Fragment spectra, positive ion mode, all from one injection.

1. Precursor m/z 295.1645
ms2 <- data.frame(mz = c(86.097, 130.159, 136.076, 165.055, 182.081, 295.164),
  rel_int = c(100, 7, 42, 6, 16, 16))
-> [M+H]+ of C15H22N2O4; a weak lead is H-Leu-Tyr-OH, CC(C)CC(N)C(=O)NC(Cc1ccc(O)cc1)C(=O)O or something close to it. Class: Carboxylic acids and derivatives. Estimated probability 0.64. Elutes at 88 s.
Fragment ions: 86.097 = C5H12N+ | 136.076 = C8H10NO+ | 165.055 = C9H9O3+ | 182.081 = C9H12NO3+ | 295.164 = C15H23N2O4+ precursor
Structure candidates for C15H22N2O4 [M+H]+, most likely first: H-Leu-Tyr-OH, CC(C)CC(N)C(=O)NC(Cc1ccc(O)cc1)C(=O)O, p=0.64 | Ile-Tyr, CCC(C)C(N)C(=O)NC(Cc1ccc(O)cc1)C(=O)O, p=0.11 | none of these, p=0.25

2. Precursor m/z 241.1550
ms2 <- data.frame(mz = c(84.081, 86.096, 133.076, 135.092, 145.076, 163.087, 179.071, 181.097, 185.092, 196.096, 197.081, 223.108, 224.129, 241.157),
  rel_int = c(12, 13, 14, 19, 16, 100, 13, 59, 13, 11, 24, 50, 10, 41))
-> C12H21N2O3+; most likely C12H20N2O3 as [M+H]+. No structure assigned. A better scan would help confirm this. Estimated probability 0.73. Elutes at 89 s.
Fragment ions: 84.081 = C5H10N+ | 86.096 = C5H12N+ | 135.092 = C8H11N2+ | 145.076 = C9H9N2+ (loss of C3H12O3) | 163.087 = C9H11N2O+ (loss of C3H10O2) | 181.097 = C9H13N2O2+ (loss of C3H8O) | 185.092 = C8H13N2O3+ (loss of C4H8) | 196.096 = C10H14NO3+ (loss of C2H7N) | 224.129 = C12H18NO3+ (loss of NH3) | 241.157 = C12H21N2O3+ precursor
Structure candidates for C12H20N2O3 [M+H]+, most likely first: O=C(NC1(C(=O)O)CCCCC1)C1CCCN1, p=0.12 | none of these, p=0.88

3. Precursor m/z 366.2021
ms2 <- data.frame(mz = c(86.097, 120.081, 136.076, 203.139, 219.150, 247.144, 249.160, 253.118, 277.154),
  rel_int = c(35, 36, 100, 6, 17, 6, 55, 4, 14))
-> [M+H]+ of C18H27N3O5; a weak lead is Tyr-Leu-Ala, CC(C)CC(NC(=O)C(N)Cc1ccc(O)cc1)C(=O)NC(C)C(=O)O or something close to it. Estimated probability 0.52. Elutes at 94 s.
Fragment ions: 86.097 = C5H12N+ | 120.081 = C8H10N+ | 136.076 = C8H10NO+ | 203.139 = C9H19N2O3+ | 219.150 = C13H19N2O+ | 247.144 = C14H19N2O2+ | 249.160 = C14H21N2O2+ | 253.118 = C12H17N2O4+ | 277.154 = C15H21N2O3+ (loss of C3H7NO2)
Structure candidates for C18H27N3O5 [M+H]+, most likely first: Tyr-Leu-Ala, CC(C)CC(NC(=O)C(N)Cc1ccc(O)cc1)C(=O)NC(C)C(=O)O, p=0.08 | Tyr-Ile-Ala, CCC(C)C(NC(=O)C(N)Cc1ccc(O)cc1)C(=O)NC(C)C(=O)O, p=0.03 | none of these, p=0.89

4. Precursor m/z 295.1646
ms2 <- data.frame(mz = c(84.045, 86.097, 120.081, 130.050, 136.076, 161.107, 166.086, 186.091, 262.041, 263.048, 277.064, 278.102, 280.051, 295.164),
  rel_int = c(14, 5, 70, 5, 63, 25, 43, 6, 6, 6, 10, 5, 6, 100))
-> [M+H]+ of C15H22N2O4; probably H-Tyr-Leu-OH, CC(C)CC(NC(=O)C(N)Cc1ccc(O)cc1)C(=O)O or a near isomer. Class: Carboxylic acids and derivatives. Estimated probability 0.82. Elutes at 94 s.
Fragment ions: 84.045 = C4H6NO+ | 86.097 = C5H12N+ | 120.081 = C8H10N+ | 130.050 = C5H8NO3+ | 136.076 = C8H10NO+ | 161.107 = C10H13N2+ | 166.086 = C9H12NO2+ | 186.091 = C12H12NO+ | 295.164 = C15H23N2O4+ precursor
Structure candidates for C15H22N2O4 [M+H]+, most likely first: H-Tyr-Ile-OH, CCC(C)C(NC(=O)C(N)Cc1ccc(O)cc1)C(=O)O, p=0.14 | H-Tyr-Leu-OH, CC(C)CC(NC(=O)C(N)Cc1ccc(O)cc1)C(=O)O, p=0.13 | none of these, p=0.73

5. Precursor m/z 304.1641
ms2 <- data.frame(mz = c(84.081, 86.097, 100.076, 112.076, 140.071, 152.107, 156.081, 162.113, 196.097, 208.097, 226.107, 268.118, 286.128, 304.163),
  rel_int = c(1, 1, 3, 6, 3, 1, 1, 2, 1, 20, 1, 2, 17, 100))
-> C14H23N3NaO3+; most likely C14H23N3O3 as [M+Na]+. No structure assigned. Another ion of the same compound would help confirm this. Estimated probability 0.77. Elutes at 103 s.
Fragment ions: 84.081 = C5H10N+ | 86.097 = C5H12N+ | 100.076 = C5H10NO+ | 112.076 = C6H10NO+ | 140.071 = C7H10NO2+ | 152.107 = C9H14NO+ | 156.081 = C11H10N+ | 162.113 = C7H16NO3+ | 196.097 = C10H14NO3+ | 208.097 = C11H14NO3+ (loss of C3H9N2Na) | 304.163 = C14H23N3NaO3+ precursor

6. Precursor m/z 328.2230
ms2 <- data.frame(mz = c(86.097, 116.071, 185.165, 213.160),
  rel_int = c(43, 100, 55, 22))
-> [M+H]+ of C16H29N3O4; a weak lead is Leu-Val-Pro, CC(C)CC(N)C(=O)NC(C(=O)N1CCCC1C(=O)O)C(C)C or something close to it. Estimated probability 0.52. Elutes at 106 s.
Fragment ions: 86.097 = C5H12N+ | 116.071 = C5H10NO2+ | 185.165 = C10H21N2O+ | 213.160 = C11H21N2O2+
Structure candidates for C16H29N3O4 [M+H]+, most likely first: Ile-Val-Pro, CCC(C)C(N)C(=O)NC(C(=O)N1CCCC1C(=O)O)C(C)C, p=0.10 | Val-Ile-Pro, CCC(C)C(NC(=O)C(N)C(C)C)C(=O)N1CCCC1C(=O)O, p=0.08 | Leu-Val-Pro, CC(C)CC(N)C(=O)NC(C(=O)N1CCCC1C(=O)O)C(C)C, p=0.06 | Val-Leu-Pro, CC(C)CC(NC(=O)C(N)C(C)C)C(=O)N1CCCC1C(=O)O, p=0.04 | none of these, p=0.72

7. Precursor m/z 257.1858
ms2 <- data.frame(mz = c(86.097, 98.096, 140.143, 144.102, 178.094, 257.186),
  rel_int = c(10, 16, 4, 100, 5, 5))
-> C13H25N2O3+; most likely C13H24N2O3 as [M+H]+. No structure assigned. Class: Carboxylic acids and derivatives. Estimated probability 0.85. Elutes at 108 s.
Fragment ions: 86.097 = C5H12N+ | 98.096 = C6H12N+ | 140.143 = C9H18N+ | 144.102 = C7H14NO2+ | 257.186 = C13H25N2O3+ precursor
Structure candidates for C13H24N2O3 [M+H]+, most likely first: 1-(2-amino-4-methylpentanoyl)azepane-2-carboxylic acid, CC(C)CC(N)C(=O)N1CCCCCC1C(=O)O, p=0.10 | none of these, p=0.90

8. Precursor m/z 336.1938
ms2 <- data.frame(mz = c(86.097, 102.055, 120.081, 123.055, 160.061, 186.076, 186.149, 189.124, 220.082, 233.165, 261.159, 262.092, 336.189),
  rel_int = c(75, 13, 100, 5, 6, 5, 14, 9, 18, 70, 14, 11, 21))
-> [M+H]+ of C17H25N3O4; a weak lead is Phe-Leu-Gly, CC(C)CC(NC(=O)C(N)Cc1ccccc1)C(=O)NCC(=O)O or something close to it. Estimated probability 0.51. Elutes at 108 s.
Fragment ions: 86.097 = C5H12N+ | 102.055 = C4H8NO2+ | 120.081 = C8H10N+ | 123.055 = C6H7N2O+ | 160.061 = C6H10NO4+ | 186.076 = C8H12NO4+ | 186.149 = C10H20NO2+ | 189.124 = C8H17N2O3+ | 233.165 = C14H21N2O+ | 261.159 = C15H21N2O2+ (loss of C2H5NO2) | 336.189 = C17H26N3O4+ precursor
Structure candidates for C17H25N3O4 [M+H]+, most likely first: Phe-Leu-Gly, CC(C)CC(NC(=O)C(N)Cc1ccccc1)C(=O)NCC(=O)O, p=0.13 | Phe-Ile-Gly, CCC(C)C(NC(=O)C(N)Cc1ccccc1)C(=O)NCC(=O)O, p=0.08 | none of these, p=0.79

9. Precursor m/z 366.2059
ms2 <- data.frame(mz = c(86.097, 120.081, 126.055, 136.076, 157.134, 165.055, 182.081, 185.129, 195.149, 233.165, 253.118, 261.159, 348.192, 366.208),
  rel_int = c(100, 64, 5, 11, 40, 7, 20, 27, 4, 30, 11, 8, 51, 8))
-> By mass alone: 136.076 C8H10NO+, 120.081 C8H10N+, 86.097 C5H12N+. Elutes at 108 s.

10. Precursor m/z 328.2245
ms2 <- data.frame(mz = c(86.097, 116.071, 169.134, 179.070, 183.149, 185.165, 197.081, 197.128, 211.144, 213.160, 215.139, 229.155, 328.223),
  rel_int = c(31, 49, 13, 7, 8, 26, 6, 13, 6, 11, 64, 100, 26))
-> C16H30N3O4+; most likely C16H29N3O4 as [M+H]+. No structure assigned. Class: Carboxylic acids and derivatives. Estimated probability 0.98. Elutes at 112 s.
Fragment ions: 86.097 = C5H12N+ | 116.071 = C5H10NO2+ | 169.134 = C9H17N2O+ | 179.070 = C10H11O3+ | 183.149 = C10H19N2O+ | 185.165 = C10H21N2O+ | 197.081 = C10H13O4+ | 197.128 = C10H17N2O2+ | 211.144 = C11H19N2O2+ | 213.160 = C11H21N2O2+ | 215.139 = C10H19N2O3+ | 229.155 = C11H21N2O3+ (loss of C5H9NO) | 328.223 = C16H30N3O4+ precursor
Structure candidates for C16H29N3O4 [M+H]+, most likely first: Val-Leu-Pro, CC(C)CC(NC(=O)C(N)C(C)C)C(=O)N1CCCC1C(=O)O, p=0.30 | Val-Ile-Pro, CCC(C)C(NC(=O)C(N)C(C)C)C(=O)N1CCCC1C(=O)O, p=0.11 | Diprotin B, CC(C)CC(NC(=O)C1CCCN1C(=O)C(N)C(C)C)C(=O)O, p=0.06 | Leu-Val-Pro, CC(C)CC(N)C(=O)NC(C(=O)N1CCCC1C(=O)O)C(C)C, p=0.03 | CCC(C)C(NC(=O)C1CCCN1C(=O)C(N)C(C)C)C(=O)O, p=0.03 | none of these, p=0.47

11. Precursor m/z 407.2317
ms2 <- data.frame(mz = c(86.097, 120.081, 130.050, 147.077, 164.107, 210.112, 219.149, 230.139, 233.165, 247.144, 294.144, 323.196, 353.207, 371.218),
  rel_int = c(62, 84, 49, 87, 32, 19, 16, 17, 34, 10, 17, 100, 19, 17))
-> [M+H]+ of C20H30N4O5; a weak lead is Phe-Leu-Gln, CC(C)CC(NC(=O)C(N)Cc1ccccc1)C(=O)NC(CCC(N)=O)C(=O)O or something close to it. Class: Polypeptides. Estimated probability 0.53. Elutes at 114 s.
Fragment ions: 86.097 = C5H12N+ | 120.081 = C8H10N+ | 130.050 = C5H8NO3+ | 147.077 = C5H11N2O3+ | 164.107 = C10H14NO+ | 210.112 = C11H16NO3+ | 219.149 = C13H19N2O+ | 230.139 = C11H20NO4+ | 233.165 = C14H21N2O+ | 247.144 = C14H19N2O2+ | 294.144 = C14H20N3O4+ | 323.196 = C17H27N2O4+ (loss of C3H4N2O) | 353.207 = C18H29N2O5+ (loss of C2H2N2)
Structure candidates for C20H30N4O5 [M+H]+, most likely first: Phe-Leu-Gln, CC(C)CC(NC(=O)C(N)Cc1ccccc1)C(=O)NC(CCC(N)=O)C(=O)O, p=0.11 | none of these, p=0.89

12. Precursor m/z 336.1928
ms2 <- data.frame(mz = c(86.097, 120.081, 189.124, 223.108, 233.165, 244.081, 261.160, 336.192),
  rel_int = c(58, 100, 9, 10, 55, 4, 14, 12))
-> [M+H]+ of C17H25N3O4; a weak lead is Leu-Phe-Gly, CC(C)CC(N)C(=O)NC(Cc1ccccc1)C(=O)NCC(=O)O or something close to it. Class: Polypeptides. Estimated probability 0.52. Elutes at 114 s.
Fragment ions: 86.097 = C5H12N+ | 120.081 = C8H10N+ | 189.124 = C8H17N2O3+ | 223.108 = C11H15N2O3+ | 233.165 = C14H21N2O+ | 261.160 = C15H21N2O2+ (loss of C2H5NO2) | 336.192 = C17H26N3O4+ precursor
Structure candidates for C17H25N3O4 [M+H]+, most likely first: Leu-Phe-Gly, CC(C)CC(N)C(=O)NC(Cc1ccccc1)C(=O)NCC(=O)O, p=0.38 | Ile-Phe-Gly, CCC(C)C(N)C(=O)NC(Cc1ccccc1)C(=O)NCC(=O)O, p=0.07 | none of these, p=0.55

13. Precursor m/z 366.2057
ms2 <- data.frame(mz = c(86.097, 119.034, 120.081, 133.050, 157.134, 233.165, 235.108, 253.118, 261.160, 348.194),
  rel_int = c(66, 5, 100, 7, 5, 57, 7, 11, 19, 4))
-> Ranked ion formulas (unconfirmed): C15H32N3O5S+ (89% of fragment height). Top candidate: [M+H]+ of C15H31N3O5S. Assuming C15H32N3O5S+: peaks explained: 348.194 C15H30N3O4S+, 261.160 C15H21N2O2+, 233.165 C14H21N2O+, 157.134 C8H17N2O+, 133.050 C5H9O4+, 120.081 C8H10N+, 119.034 C4H7O4+, 86.097 C5H12N+. Elutes at 115 s.

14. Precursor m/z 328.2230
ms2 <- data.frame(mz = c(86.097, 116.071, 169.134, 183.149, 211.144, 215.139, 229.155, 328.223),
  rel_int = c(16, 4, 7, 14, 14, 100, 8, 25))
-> [M+H]+ of C16H29N3O4; a weak lead is CCC(C)C(NC(=O)C1CCCN1C(=O)C(N)C(C)C)C(=O)O or something close to it. Estimated probability 0.52. Elutes at 118 s.
Fragment ions: 86.097 = C5H12N+ | 116.071 = C5H10NO2+ | 169.134 = C9H17N2O+ | 183.149 = C10H19N2O+ | 211.144 = C11H19N2O2+ | 215.139 = C10H19N2O3+ | 229.155 = C11H21N2O3+ (loss of C5H9NO) | 328.223 = C16H30N3O4+ precursor
Structure candidates for C16H29N3O4 [M+H]+, most likely first: Ile-Pro-Val, CCC(C)C(N)C(=O)N1CCCC1C(=O)NC(C(=O)O)C(C)C, p=0.28 | Leu-Pro-Val, CC(C)CC(N)C(=O)N1CCCC1C(=O)NC(C(=O)O)C(C)C, p=0.14 | Diprotin B, CC(C)CC(NC(=O)C1CCCN1C(=O)C(N)C(C)C)C(=O)O, p=0.08 | CCC(C)C(NC(=O)C1CCCN1C(=O)C(N)C(C)C)C(=O)O, p=0.06 | none of these, p=0.44

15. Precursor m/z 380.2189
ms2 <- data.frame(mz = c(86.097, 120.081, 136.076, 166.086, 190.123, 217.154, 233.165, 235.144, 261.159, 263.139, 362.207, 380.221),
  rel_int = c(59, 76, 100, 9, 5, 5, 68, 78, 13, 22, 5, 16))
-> [M+H]+ of C19H29N3O5; a weak lead is Leu-Phe-Thr, CC(C)CC(N)C(=O)NC(Cc1ccccc1)C(=O)NC(C(=O)O)C(C)O or something close to it. Class: Polypeptides. Estimated probability 0.52. Elutes at 118 s.
Fragment ions: 86.097 = C5H12N+ | 120.081 = C8H10N+ | 136.076 = C8H10NO+ | 166.086 = C9H12NO2+ | 190.123 = C12H16NO+ | 217.154 = C10H21N2O3+ | 233.165 = C14H21N2O+ | 235.144 = C13H19N2O2+ | 261.159 = C15H21N2O2+ | 263.139 = C14H19N2O3+ | 362.207 = C19H28N3O4+ (loss of H2O) | 380.221 = C19H30N3O5+ precursor
Structure candidates for C19H29N3O5 [M+H]+, most likely first: Ile-Phe-Thr, CCC(C)C(N)C(=O)NC(Cc1ccccc1)C(=O)NC(C(=O)O)C(C)O, p=0.22 | Leu-Phe-Thr, CC(C)CC(N)C(=O)NC(Cc1ccccc1)C(=O)NC(C(=O)O)C(C)O, p=0.19 | none of these, p=0.59

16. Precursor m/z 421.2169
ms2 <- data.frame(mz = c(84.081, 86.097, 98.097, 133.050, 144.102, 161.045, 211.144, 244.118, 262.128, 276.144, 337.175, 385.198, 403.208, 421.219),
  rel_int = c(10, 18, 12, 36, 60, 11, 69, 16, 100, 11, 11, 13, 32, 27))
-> Best ion formula, uncertain: C18H33N2O9+. Another ion of the same compound would help confirm this. Estimated probability 0.50. Elutes at 122 s.
Fragment ions: 84.081 = C5H10N+ | 86.097 = C5H12N+ | 98.097 = C6H12N+ | 133.050 = C5H9O4+ | 144.102 = C7H14NO2+ | 161.045 = C6H9O5+ | 211.144 = C11H19N2O2+ | 244.118 = C11H18NO5+ | 262.128 = C11H20NO6+ | 276.144 = C12H22NO6+ | 337.175 = C17H25N2O5+ (loss of CH8O4) | 385.198 = C18H29N2O7+ (loss of 2 H2O) | 403.208 = C18H31N2O8+ (loss of H2O) | 421.219 = C18H33N2O9+ precursor

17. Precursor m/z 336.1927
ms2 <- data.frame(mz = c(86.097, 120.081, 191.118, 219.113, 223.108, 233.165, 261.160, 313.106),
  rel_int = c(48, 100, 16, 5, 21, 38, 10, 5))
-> [M+H]+ of C17H25N3O4; a weak lead is Leu-Phe-Gly, CC(C)CC(N)C(=O)NC(Cc1ccccc1)C(=O)NCC(=O)O or something close to it. Class: Polypeptides. Estimated probability 0.52. Elutes at 122 s.
Fragment ions: 86.097 = C5H12N+ | 120.081 = C8H10N+ | 191.118 = C11H15N2O+ | 219.113 = C12H15N2O2+ | 223.108 = C11H15N2O3+ | 233.165 = C14H21N2O+ | 261.160 = C15H21N2O2+ (loss of C2H5NO2)
Structure candidates for C17H25N3O4 [M+H]+, most likely first: Leu-Phe-Gly, CC(C)CC(N)C(=O)NC(Cc1ccccc1)C(=O)NCC(=O)O, p=0.38 | Ile-Phe-Gly, CCC(C)C(N)C(=O)NC(Cc1ccccc1)C(=O)NCC(=O)O, p=0.07 | none of these, p=0.55

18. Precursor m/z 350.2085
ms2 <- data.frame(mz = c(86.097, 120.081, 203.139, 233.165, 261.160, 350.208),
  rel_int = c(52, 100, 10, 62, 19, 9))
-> [M+H]+ of C18H27N3O4; a weak lead is Phe-Ile-Ala, CCC(C)C(NC(=O)C(N)Cc1ccccc1)C(=O)NC(C)C(=O)O or something close to it. Class: Polypeptides. Estimated probability 0.52. Elutes at 124 s.
Fragment ions: 86.097 = C5H12N+ | 120.081 = C8H10N+ | 203.139 = C9H19N2O3+ | 233.165 = C14H21N2O+ | 261.160 = C15H21N2O2+ (loss of C3H7NO2) | 350.208 = C18H28N3O4+ precursor
Structure candidates for C18H27N3O4 [M+H]+, most likely first: Phe-Ile-Ala, CCC(C)C(NC(=O)C(N)Cc1ccccc1)C(=O)NC(C)C(=O)O, p=0.07 | Leu-Phe-Ala, CC(C)CC(N)C(=O)NC(Cc1ccccc1)C(=O)NC(C)C(=O)O, p=0.06 | Ile-Phe-Ala, CCC(C)C(N)C(=O)NC(Cc1ccccc1)C(=O)NC(C)C(=O)O, p=0.04 | Phe-Ala-Ile, CCC(C)C(NC(=O)C(C)NC(=O)C(N)Cc1ccccc1)C(=O)O, p=0.03 | none of these, p=0.80

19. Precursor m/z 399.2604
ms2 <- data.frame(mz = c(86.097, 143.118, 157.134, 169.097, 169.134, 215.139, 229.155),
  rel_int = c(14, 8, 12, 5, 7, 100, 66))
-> [M+H]+ of C19H34N4O5; a weak lead is CCC(C)C(NC(=O)C1CCCN1C(=O)C(NC(=O)C(C)N)C(C)C)C(=O)O or something close to it. Estimated probability 0.51. Elutes at 124 s.
Fragment ions: 86.097 = C5H12N+ | 143.118 = C7H15N2O+ | 157.134 = C8H17N2O+ | 169.097 = C8H13N2O2+ | 169.134 = C9H17N2O+ | 215.139 = C10H19N2O3+ | 229.155 = C11H21N2O3+
Structure candidates for C19H34N4O5 [M+H]+, most likely first: CCC(C)C(NC(=O)C1CCCN1C(=O)C(NC(=O)C(C)N)C(C)C)C(=O)O, p=0.18 | none of these, p=0.82

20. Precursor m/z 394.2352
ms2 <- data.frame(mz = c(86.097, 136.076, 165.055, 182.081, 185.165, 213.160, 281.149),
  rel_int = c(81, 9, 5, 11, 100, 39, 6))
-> [M+H]+ of C20H31N3O5; a weak lead is Leu-Val-Tyr, CC(C)CC(N)C(=O)NC(C(=O)NC(Cc1ccc(O)cc1)C(=O)O)C(C)C or something close to it. Estimated probability 0.52. Elutes at 125 s.
Fragment ions: 86.097 = C5H12N+ | 136.076 = C8H10NO+ | 165.055 = C9H9O3+ | 182.081 = C9H12NO3+ | 185.165 = C10H21N2O+ | 213.160 = C11H21N2O2+ | 281.149 = C14H21N2O4+
Structure candidates for C20H31N3O5 [M+H]+, most likely first: Leu-Val-Tyr, CC(C)CC(N)C(=O)NC(C(=O)NC(Cc1ccc(O)cc1)C(=O)O)C(C)C, p=0.41 | Ile-Val-Tyr, CCC(C)C(N)C(=O)NC(C(=O)NC(Cc1ccc(O)cc1)C(=O)O)C(C)C, p=0.12 | none of these, p=0.47

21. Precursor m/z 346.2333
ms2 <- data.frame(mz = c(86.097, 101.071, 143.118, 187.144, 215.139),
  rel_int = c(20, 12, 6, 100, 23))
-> [M+H]+ of C16H31N3O5; a weak lead is Thr-Ile-Leu, CCC(C)C(NC(=O)C(N)C(C)O)C(=O)NC(CC(C)C)C(=O)O or something close to it. Class: Polypeptides. Estimated probability 0.51. Elutes at 131 s.
Fragment ions: 86.097 = C5H12N+ | 101.071 = C4H9N2O+ | 143.118 = C7H15N2O+ | 187.144 = C9H19N2O2+ | 215.139 = C10H19N2O3+
Structure candidates for C16H31N3O5 [M+H]+, most likely first: Thr-Ile-Leu, CCC(C)C(NC(=O)C(N)C(C)O)C(=O)NC(CC(C)C)C(=O)O, p=0.09 | Thr-Ile-Ile, CCC(C)C(NC(=O)C(NC(=O)C(N)C(C)O)C(C)CC)C(=O)O, p=0.05 | Thr-Leu-Leu, CC(C)CC(NC(=O)C(CC(C)C)NC(=O)C(N)C(C)O)C(=O)O, p=0.05 | Thr-Leu-Ile, CCC(C)C(NC(=O)C(CC(C)C)NC(=O)C(N)C(C)O)C(=O)O, p=0.04 | none of these, p=0.77

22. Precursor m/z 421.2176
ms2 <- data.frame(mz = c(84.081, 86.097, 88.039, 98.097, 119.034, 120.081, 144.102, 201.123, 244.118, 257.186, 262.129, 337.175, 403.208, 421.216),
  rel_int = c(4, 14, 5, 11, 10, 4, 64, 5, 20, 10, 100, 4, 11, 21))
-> Best ion formula, uncertain: C18H33N2O9+. Another ion of the same compound would help confirm this. Estimated probability 0.68. Elutes at 131 s.
Fragment ions: 84.081 = C5H10N+ | 86.097 = C5H12N+ | 88.039 = C3H6NO2+ | 98.097 = C6H12N+ | 119.034 = C4H7O4+ | 120.081 = C8H10N+ | 144.102 = C7H14NO2+ | 201.123 = C9H17N2O3+ | 244.118 = C11H18NO5+ | 257.186 = C13H25N2O3+ | 262.129 = C11H20NO6+ | 337.175 = C17H25N2O5+ (loss of CH8O4) | 403.208 = C18H31N2O8+ (loss of H2O) | 421.216 = C18H33N2O9+ precursor

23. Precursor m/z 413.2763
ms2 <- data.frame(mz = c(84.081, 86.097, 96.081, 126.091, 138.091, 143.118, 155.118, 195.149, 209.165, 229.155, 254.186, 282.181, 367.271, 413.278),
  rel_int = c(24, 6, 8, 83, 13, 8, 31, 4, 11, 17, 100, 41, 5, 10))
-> C20H37N4O5+; most likely C20H36N4O5 as [M+H]+. No structure assigned. Estimated probability 0.75. Elutes at 132 s.
Fragment ions: 84.081 = C5H10N+ | 86.097 = C5H12N+ | 96.081 = C6H10N+ | 126.091 = C7H12NO+ | 138.091 = C8H12NO+ | 143.118 = C7H15N2O+ | 155.118 = C8H15N2O+ | 195.149 = C11H19N2O+ | 209.165 = C12H21N2O+ | 229.155 = C11H21N2O3+ | 254.186 = C13H24N3O2+ | 282.181 = C14H24N3O3+ | 367.271 = C19H35N4O3+ (loss of CH2O2) | 413.278 = C20H37N4O5+ precursor

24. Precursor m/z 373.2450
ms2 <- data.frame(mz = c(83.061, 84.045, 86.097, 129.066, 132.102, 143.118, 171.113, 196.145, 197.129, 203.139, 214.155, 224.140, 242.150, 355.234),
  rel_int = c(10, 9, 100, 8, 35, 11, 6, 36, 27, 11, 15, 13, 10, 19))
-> [M+H]+ of C17H32N4O5; a weak lead is Gln-Leu-Ile, CCC(C)C(NC(=O)C(CC(C)C)NC(=O)C(N)CCC(N)=O)C(=O)O or something close to it. Class: Carboxylic acids and derivatives. Estimated probability 0.51. Elutes at 133 s.
Fragment ions: 83.061 = C4H7N2+ | 84.045 = C4H6NO+ | 86.097 = C5H12N+ | 129.066 = C5H9N2O2+ | 132.102 = C6H14NO2+ | 143.118 = C7H15N2O+ | 171.113 = C8H15N2O2+ | 196.145 = C10H18N3O+ | 197.129 = C10H17N2O2+ | 203.139 = C9H19N2O3+ | 214.155 = C10H20N3O2+ | 224.140 = C11H18N3O2+ | 242.150 = C11H20N3O3+ | 355.234 = C17H31N4O4+ (loss of H2O)

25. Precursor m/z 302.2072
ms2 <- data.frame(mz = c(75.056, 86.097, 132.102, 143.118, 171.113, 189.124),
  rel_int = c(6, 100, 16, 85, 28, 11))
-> [M+H]+ of C14H27N3O4; a weak lead is Gly-Leu-Ile, CCC(C)C(NC(=O)C(CC(C)C)NC(=O)CN)C(=O)O or something close to it. Estimated probability 0.50. Elutes at 133 s.
Fragment ions: 75.056 = C2H7N2O+ | 86.097 = C5H12N+ | 132.102 = C6H14NO2+ | 143.118 = C7H15N2O+ | 171.113 = C8H15N2O2+ | 189.124 = C8H17N2O3+
Structure candidates for C14H27N3O4 [M+H]+, most likely first: Gly-Ile-Ile, CCC(C)C(NC(=O)C(NC(=O)CN)C(C)CC)C(=O)O, p=0.17 | Gly-Leu-Ile, CCC(C)C(NC(=O)C(CC(C)C)NC(=O)CN)C(=O)O, p=0.05 | Gly-Ile-Leu, CCC(C)C(NC(=O)CN)C(=O)NC(CC(C)C)C(=O)O, p=0.04 | none of these, p=0.74

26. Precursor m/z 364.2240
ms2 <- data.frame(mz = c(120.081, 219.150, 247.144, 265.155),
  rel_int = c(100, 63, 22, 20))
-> Best ion formula, uncertain: C19H30N3O4+. A better scan would help confirm this. Estimated probability 0.59. Elutes at 134 s.
Fragment ions: 120.081 = C8H10N+ | 219.150 = C13H19N2O+ | 247.144 = C14H19N2O2+ | 265.155 = C14H21N2O3+ (loss of C5H9NO)
Structure candidates for C19H29N3O4 [M+H]+, most likely first: Val-Phe-Val, CC(C)C(N)C(=O)NC(Cc1ccccc1)C(=O)NC(C(=O)O)C(C)C, p=0.27 | Phe-Val-Val, CC(C)C(NC(=O)C(NC(=O)C(N)Cc1ccccc1)C(C)C)C(=O)O, p=0.03 | none of these, p=0.70

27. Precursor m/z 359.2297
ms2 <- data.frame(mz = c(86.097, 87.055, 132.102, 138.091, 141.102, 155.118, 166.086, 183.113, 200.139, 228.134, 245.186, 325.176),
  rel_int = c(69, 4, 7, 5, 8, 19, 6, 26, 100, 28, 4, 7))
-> [M+H]+ of C16H30N4O5; a weak lead is Asn-Leu-Ile, CCC(C)C(NC(=O)C(CC(C)C)NC(=O)C(N)CC(N)=O)C(=O)O or something close to it. Estimated probability 0.52. Elutes at 138 s.
Fragment ions: 86.097 = C5H12N+ | 87.055 = C3H7N2O+ | 132.102 = C6H14NO2+ | 138.091 = C8H12NO+ | 141.102 = C7H13N2O+ | 155.118 = C8H15N2O+ | 166.086 = C9H12NO2+ | 183.113 = C9H15N2O2+ | 200.139 = C9H18N3O2+ | 228.134 = C10H18N3O3+ | 245.186 = C12H25N2O3+

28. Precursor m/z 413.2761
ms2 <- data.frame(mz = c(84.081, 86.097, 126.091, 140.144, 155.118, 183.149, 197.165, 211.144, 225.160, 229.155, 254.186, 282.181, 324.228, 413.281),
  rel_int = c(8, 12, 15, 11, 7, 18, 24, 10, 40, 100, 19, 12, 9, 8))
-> C20H37N4O5+; most likely C20H36N4O5 as [M+H]+. No structure assigned. Estimated probability 0.82. Elutes at 138 s.
Fragment ions: 84.081 = C5H10N+ | 86.097 = C5H12N+ | 126.091 = C7H12NO+ | 140.144 = C9H18N+ | 155.118 = C8H15N2O+ | 183.149 = C10H19N2O+ | 197.165 = C11H21N2O+ | 211.144 = C11H19N2O2+ | 225.160 = C12H21N2O2+ | 229.155 = C11H21N2O3+ | 254.186 = C13H24N3O2+ | 282.181 = C14H24N3O3+ | 324.228 = C17H30N3O3+ (loss of C3H7NO2)

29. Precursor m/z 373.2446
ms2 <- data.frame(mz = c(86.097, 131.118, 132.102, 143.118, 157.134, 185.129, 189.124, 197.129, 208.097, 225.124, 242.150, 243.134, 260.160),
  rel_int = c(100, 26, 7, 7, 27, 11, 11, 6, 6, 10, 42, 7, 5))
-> [M+H]+ of C17H32N4O5; a weak lead is Gln-Leu-Ile, CCC(C)C(NC(=O)C(CC(C)C)NC(=O)C(N)CCC(N)=O)C(=O)O or something close to it. Estimated probability 0.51. Elutes at 139 s.
Fragment ions: 86.097 = C5H12N+ | 131.118 = C6H15N2O+ | 132.102 = C6H14NO2+ | 143.118 = C7H15N2O+ | 157.134 = C8H17N2O+ | 185.129 = C9H17N2O2+ | 189.124 = C8H17N2O3+ | 197.129 = C10H17N2O2+ | 225.124 = C11H17N2O3+ | 242.150 = C11H20N3O3+ | 243.134 = C11H19N2O4+ | 260.160 = C11H22N3O4+

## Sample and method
Sample origin: Amycolatopsis
Mass spectrometer: Q-Exactive
Study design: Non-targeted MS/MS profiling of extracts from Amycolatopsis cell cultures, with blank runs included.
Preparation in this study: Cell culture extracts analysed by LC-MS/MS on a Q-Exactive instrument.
Material: cell culture extract
Method: Q-Exactive LC-MS/MS
Data set: Amycolatopsis Extracts
